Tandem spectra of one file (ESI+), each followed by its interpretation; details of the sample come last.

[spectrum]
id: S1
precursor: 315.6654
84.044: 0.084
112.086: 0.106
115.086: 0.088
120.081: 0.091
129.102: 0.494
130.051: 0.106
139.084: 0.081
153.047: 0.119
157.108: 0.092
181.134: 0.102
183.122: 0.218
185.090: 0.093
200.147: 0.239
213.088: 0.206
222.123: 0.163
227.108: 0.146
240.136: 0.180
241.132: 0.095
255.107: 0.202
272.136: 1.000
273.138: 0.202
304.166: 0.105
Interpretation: By mass alone: 115.086 C5H11N2O+. Eluted at 2.8 min.

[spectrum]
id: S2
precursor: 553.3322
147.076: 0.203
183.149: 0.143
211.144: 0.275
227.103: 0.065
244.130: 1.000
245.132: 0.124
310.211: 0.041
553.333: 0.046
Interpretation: Fragment formulas: 244.130 C10H18N3O4+, 211.144 C11H19N2O2+. [M+H]+ of C26H44N6O7; a weak lead is CC(C)CC(N)C(=O)N1CCCC1C(=O)NC(C(=O)N1CCCC1C(=O)NC(CCC(N)=O)C(=O)O)C(C)C or something close to it. Estimated probability 0.54. Eluted at 2.8 min.
Chance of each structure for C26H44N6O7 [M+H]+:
- 54% CC(C)CC(N)C(=O)N1CCCC1C(=O)NC(C(=O)N1CCCC1C(=O)NC(CCC(N)=O)C(=O)O)C(C)C
- 7% CCC(C)C(N)C(=O)N1CCCC1C(=O)NC(C(=O)N1CCCC1C(=O)NC(CCC(N)=O)C(=O)O)C(C)C (in silico)
- 39% not listed

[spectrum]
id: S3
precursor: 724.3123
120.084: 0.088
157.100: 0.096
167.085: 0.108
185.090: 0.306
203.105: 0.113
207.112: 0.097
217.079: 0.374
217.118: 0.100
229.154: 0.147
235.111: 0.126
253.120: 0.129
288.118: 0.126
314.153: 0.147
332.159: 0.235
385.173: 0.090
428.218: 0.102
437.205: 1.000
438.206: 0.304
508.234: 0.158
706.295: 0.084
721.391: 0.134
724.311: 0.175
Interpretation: Main product ions: 235.111 C17H15O+, 229.154 C11H21N2O3+, 207.112 C11H15N2O2+, 167.085 C13H11+, 157.100 C12H13+. Likely formula C31H45N7O13 ([M+H]+, ion C31H46N7O13+). Estimated probability 0.86. Eluted at 2.8 min.
Chance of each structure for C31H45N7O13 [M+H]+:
- 16% CC(NC(=O)C(CCC(=O)O)NC(=O)C(N)CO)C(=O)N1CCCC1C(=O)NC(CO)C(=O)NC(Cc1ccccc1)C(=O)NC(CO)C(=O)O (in silico)
- 4% CC(NC(=O)C(CO)NC(=O)C(N)CCC(=O)O)C(=O)N1CCCC1C(=O)NC(CO)C(=O)NC(Cc1ccccc1)C(=O)NC(CO)C(=O)O (in silico)
- 80% not listed

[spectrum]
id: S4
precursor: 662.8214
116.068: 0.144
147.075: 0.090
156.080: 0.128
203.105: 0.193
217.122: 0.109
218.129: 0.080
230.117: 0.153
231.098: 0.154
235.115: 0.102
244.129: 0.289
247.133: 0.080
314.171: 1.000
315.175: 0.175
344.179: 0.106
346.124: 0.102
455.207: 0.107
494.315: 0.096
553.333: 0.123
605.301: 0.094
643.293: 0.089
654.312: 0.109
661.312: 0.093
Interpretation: By mass alone: 147.075 C5H11N2O3+. Eluted at 2.8 min.

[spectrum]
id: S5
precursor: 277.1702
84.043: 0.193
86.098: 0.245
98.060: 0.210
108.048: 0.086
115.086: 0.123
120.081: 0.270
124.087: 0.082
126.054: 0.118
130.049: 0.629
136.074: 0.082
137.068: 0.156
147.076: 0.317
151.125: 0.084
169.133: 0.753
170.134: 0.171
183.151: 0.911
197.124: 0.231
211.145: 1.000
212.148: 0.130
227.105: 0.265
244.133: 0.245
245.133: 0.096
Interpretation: By mass alone: 115.086 C5H11N2O+, 86.098 C5H12N+. Eluted at 2.8 min.

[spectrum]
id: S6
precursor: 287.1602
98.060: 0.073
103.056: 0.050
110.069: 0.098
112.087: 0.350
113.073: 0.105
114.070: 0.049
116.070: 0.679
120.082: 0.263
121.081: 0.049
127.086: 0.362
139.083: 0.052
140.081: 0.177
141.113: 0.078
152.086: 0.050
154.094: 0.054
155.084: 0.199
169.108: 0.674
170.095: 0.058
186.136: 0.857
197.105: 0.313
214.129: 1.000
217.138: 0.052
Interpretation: By mass alone: 116.070 C5H10NO2+, 113.073 C5H9N2O+. Formula candidates: C13H23N2O5+ (score 0.27, explains 87%). Eluted at 2.9 min.

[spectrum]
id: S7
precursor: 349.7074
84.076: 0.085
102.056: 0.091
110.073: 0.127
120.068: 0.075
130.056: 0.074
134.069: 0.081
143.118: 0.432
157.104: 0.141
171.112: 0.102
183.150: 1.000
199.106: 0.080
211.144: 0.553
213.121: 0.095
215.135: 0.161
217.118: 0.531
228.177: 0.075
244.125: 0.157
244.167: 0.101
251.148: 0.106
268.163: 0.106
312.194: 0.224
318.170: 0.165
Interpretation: By mass alone: 102.056 C4H8NO2+. Eluted at 2.9 min.

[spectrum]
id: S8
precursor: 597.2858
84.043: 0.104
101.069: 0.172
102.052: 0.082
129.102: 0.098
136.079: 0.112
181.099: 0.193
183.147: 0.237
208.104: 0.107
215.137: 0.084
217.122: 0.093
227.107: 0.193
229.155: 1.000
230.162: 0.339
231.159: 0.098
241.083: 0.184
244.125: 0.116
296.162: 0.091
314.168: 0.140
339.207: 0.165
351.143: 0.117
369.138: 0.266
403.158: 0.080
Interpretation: Likely formula C26H40N6O10 ([M+H]+, ion C26H41N6O10+). This scan alone may not settle the call. Estimated probability 0.83. Eluted at 2.9 min.

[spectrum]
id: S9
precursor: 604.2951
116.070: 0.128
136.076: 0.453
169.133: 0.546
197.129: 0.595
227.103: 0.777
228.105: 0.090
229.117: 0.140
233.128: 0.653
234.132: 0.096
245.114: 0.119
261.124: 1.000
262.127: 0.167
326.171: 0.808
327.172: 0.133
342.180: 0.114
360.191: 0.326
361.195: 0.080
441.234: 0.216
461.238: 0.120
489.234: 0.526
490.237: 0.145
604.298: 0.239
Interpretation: Fragment formulas: 261.124 C14H17N2O3+, 233.128 C13H17N2O2+, 227.103 C10H15N2O4+. Likely beta-casochemotide-1, CC(C)C(NC(=O)C1CCCN1C(=O)C(N)Cc1ccc(O)cc1)C(=O)NC(CCC(=O)O)C(=O)N1CCCC1C(=O)O or a close isomer (C29H41N5O9, [M+H]+). Estimated probability 0.74. Eluted at 2.9 min.
Chance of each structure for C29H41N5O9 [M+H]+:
- 74% beta-casochemotide-1, CC(C)C(NC(=O)C1CCCN1C(=O)C(N)Cc1ccc(O)cc1)C(=O)NC(CCC(=O)O)C(=O)N1CCCC1C(=O)O
- 26% not listed

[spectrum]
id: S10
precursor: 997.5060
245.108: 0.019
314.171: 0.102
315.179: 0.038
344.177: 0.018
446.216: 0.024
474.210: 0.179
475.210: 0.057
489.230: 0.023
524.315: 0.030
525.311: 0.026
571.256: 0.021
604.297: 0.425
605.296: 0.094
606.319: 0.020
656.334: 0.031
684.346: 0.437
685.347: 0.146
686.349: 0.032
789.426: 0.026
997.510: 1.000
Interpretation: Best ion formula, uncertain: C46H69N12O13+. Estimated probability 0.58. Eluted at 2.9 min.

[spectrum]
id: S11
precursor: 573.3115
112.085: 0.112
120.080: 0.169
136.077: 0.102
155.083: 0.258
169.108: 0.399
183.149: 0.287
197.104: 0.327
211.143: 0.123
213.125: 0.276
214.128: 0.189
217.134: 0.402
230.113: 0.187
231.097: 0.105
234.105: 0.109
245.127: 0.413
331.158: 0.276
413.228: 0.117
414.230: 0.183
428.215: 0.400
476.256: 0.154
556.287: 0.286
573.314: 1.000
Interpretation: Mass differences fit NH3 to 556.287. Fragment formulas: 217.134 C13H17N2O+, 197.104 C8H13N4O2+, 183.149 C10H19N2O+, 169.108 C7H13N4O+. Likely formula C27H40N8O6 ([M+H]+, ion C27H41N8O6+). Likely class: Polypeptides. Estimated probability 0.89. Eluted at 2.9 min.

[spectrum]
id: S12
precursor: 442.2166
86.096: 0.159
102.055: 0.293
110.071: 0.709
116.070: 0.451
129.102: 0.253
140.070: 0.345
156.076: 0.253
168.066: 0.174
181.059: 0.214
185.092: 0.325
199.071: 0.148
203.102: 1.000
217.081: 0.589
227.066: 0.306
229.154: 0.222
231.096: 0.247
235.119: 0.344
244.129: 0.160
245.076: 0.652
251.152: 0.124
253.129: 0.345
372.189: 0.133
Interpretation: By mass alone: 116.070 C5H10NO2+, 102.055 C4H8NO2+, 86.096 C5H12N+. Eluted at 2.9 min.

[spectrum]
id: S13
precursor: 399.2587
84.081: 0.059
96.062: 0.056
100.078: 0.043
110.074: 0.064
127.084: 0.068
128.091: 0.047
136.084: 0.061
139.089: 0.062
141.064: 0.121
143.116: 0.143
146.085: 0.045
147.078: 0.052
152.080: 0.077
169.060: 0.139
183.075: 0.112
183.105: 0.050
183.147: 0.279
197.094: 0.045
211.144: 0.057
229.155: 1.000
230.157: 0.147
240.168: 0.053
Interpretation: Fragment formulas: 229.155 C11H21N2O3+, 183.075 C8H11N2O3+, 169.060 C7H9N2O3+, 152.080 C7H10N3O+, 143.116 C7H15N2O+, 141.064 C6H9N2O2+. Likely formula C19H34N4O5 ([M+H]+, ion C19H35N4O5+). Estimated probability 0.70. Eluted at 2.9 min.
Chance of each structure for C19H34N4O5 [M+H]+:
- 21% CCC(C)C(NC(=O)C1CCCN1C(=O)C(NC(=O)C(C)N)C(C)C)C(=O)O
- 79% not listed

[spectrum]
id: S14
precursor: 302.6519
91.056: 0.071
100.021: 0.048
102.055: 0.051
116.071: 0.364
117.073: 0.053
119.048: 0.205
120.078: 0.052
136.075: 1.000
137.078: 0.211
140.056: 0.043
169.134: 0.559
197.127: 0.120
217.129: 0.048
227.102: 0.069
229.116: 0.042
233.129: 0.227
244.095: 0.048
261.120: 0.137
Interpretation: By mass alone: 102.055 C4H8NO2+. Eluted at 2.9 min.

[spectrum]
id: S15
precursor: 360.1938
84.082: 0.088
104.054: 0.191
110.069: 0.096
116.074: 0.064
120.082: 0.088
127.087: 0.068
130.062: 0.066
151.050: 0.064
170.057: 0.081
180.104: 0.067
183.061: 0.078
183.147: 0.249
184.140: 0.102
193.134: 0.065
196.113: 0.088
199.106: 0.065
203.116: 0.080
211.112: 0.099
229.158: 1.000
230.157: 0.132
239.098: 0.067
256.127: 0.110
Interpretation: Peaks explained: 230.157 C12H24NOS+, 104.054 C4H10NS+. Best ion formula, uncertain: C16H30N3O4S+. Estimated probability 0.58. Eluted at 2.9 min.
Chance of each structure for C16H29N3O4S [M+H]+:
- 31% Met-Pro-Ile, CCC(C)C(NC(=O)C1CCCN1C(=O)C(N)CCSC)C(=O)O
- 16% CSCCC(N)C(=O)N1CCC(C(=O)NC(C(=O)O)C(C)C)CC1
- 5% Met-Pro-Leu, CSCCC(N)C(=O)N1CCCC1C(=O)NC(CC(C)C)C(=O)O
- 48% not listed

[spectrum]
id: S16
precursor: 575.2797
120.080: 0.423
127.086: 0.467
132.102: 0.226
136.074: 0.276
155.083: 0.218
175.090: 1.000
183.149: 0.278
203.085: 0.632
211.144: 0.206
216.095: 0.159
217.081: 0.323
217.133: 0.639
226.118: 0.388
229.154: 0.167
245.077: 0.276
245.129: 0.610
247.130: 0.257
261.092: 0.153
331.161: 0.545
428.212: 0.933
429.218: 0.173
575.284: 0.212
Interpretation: Fragments: 217.133 C13H17N2O+, 203.085 C16H11+. Likely formula C27H38N6O8 ([M+H]+, ion C27H39N6O8+). Estimated probability 0.88. Eluted at 2.9 min.
Chance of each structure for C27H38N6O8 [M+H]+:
- 14% CC(NC(=O)CNC(=O)C1CCCN1C(=O)C1CCCN1C(=O)C(N)Cc1ccccc1)C(=O)NC(CO)C(=O)O (in silico)
- 7% NC(=O)CCC(NC(=O)C1CCCN1C(=O)C1CCCN1C(=O)C(N)Cc1ccccc1)C(=O)NC(CO)C(=O)O
- 79% not listed

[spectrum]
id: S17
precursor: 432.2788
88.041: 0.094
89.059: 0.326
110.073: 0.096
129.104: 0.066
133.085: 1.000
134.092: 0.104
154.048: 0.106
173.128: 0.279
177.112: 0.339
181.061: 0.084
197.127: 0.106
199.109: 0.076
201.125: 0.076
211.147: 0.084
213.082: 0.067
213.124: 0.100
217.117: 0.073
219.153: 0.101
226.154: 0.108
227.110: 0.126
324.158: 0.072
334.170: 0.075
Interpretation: Best ion formula, uncertain: C18H42NO10+. Another ion of the same compound would help confirm this. Estimated probability 0.77. Eluted at 2.9 min.

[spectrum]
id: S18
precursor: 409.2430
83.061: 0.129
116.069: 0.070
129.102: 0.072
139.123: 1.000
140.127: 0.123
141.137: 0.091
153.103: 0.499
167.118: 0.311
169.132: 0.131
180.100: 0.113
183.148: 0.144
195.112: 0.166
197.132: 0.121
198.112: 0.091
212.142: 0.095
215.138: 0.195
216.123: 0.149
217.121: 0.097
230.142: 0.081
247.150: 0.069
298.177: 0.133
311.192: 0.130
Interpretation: By mass alone: 141.137 C8H17N2+, 139.123 C8H15N2+. Eluted at 2.9 min.

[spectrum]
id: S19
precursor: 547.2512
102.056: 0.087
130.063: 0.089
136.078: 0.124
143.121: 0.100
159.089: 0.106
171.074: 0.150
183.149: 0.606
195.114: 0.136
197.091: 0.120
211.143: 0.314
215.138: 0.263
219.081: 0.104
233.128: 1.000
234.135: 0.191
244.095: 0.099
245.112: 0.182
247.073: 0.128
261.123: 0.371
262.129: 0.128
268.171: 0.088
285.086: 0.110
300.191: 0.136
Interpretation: By mass alone: 102.056 C4H8NO2+. Eluted at 3.0 min.

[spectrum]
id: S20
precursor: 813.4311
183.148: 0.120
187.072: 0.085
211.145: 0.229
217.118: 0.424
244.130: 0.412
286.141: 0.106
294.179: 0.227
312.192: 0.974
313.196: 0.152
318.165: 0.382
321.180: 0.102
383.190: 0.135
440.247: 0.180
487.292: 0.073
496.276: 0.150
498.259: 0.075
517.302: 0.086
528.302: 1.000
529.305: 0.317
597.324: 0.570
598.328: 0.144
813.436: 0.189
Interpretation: Fragment formulas: 211.145 C11H19N2O2+, 183.148 C10H19N2O+. Likely formula C36H60N8O13 ([M+H]+, ion C36H61N8O13+). Estimated probability 0.80. Eluted at 3.0 min.

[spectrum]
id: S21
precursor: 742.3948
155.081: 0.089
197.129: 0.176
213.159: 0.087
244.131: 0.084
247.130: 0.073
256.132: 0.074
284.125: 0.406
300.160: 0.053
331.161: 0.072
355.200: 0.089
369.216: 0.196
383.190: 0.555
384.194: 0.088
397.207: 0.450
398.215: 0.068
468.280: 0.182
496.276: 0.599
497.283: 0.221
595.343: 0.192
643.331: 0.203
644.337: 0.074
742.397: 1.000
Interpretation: Main product ions: 643.331 C28H47N6O11+, 197.129 C10H17N2O2+, 155.081 C7H11N2O2+. [M+H]+ of C33H55N7O12; a weak lead is CCC(C)C(NC(=O)C(CCC(=O)O)NC(=O)CNC(=O)C1CCCN1C(=O)C(N)C(C)C)C(=O)NC(C(=O)NC(CCC(=O)O)C(=O)O)C(C)C or something close to it. Estimated probability 0.61. Eluted at 3.0 min.
Chance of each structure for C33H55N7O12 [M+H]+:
- 61% CCC(C)C(NC(=O)C(CCC(=O)O)NC(=O)CNC(=O)C1CCCN1C(=O)C(N)C(C)C)C(=O)NC(C(=O)NC(CCC(=O)O)C(=O)O)C(C)C
- 3% CC(C)CC(NC(=O)C(CCC(=O)O)NC(=O)CNC(=O)C1CCCN1C(=O)C(N)C(C)C)C(=O)NC(C(=O)NC(CCC(=O)O)C(=O)O)C(C)C (in silico)
- 36% not listed

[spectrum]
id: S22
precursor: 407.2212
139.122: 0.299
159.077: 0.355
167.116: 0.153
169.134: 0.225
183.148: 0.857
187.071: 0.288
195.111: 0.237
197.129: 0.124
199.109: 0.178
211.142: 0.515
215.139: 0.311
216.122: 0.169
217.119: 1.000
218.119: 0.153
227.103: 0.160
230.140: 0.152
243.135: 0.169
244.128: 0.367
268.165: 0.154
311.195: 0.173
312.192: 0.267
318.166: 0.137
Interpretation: No annotation. Eluted at 3.0 min.

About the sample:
Acquired on: maXis
Study: Bile Acid Bioreactor Samples
Tags: Bile Acids
